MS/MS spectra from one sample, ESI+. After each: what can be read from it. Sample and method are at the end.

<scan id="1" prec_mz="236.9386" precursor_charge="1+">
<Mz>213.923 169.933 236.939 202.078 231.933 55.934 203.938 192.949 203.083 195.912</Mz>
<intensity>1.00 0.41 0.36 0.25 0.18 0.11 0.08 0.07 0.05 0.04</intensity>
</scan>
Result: Likely inorganic or metal-containing ion. tR 14.5 min.

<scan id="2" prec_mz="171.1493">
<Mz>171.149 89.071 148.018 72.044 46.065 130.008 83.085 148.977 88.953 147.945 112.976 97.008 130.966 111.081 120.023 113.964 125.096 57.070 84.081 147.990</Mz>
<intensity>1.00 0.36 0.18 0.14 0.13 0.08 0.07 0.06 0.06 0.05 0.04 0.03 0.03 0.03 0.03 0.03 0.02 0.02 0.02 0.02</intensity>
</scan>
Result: Ion C9H19N2O+, likely [M+H]+ of C9H18N2O; structure open. tR 14.5 min.

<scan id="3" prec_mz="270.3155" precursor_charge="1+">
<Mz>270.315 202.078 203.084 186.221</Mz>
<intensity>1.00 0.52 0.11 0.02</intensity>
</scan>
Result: Tentative composition C18H40N+. A better scan would help confirm this. tR 14.5 min.

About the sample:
Listed for the study as a whole: Synechococcus, environmental samples
Mass spectrometer: Orbitrap Exploris 480
Material: algal extract only
Method: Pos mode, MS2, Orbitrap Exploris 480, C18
Title: DOM Interlab Ring Trial LCMS - Lab 26
Tags: LCMS, DOM, Algal, Interlab
Accession: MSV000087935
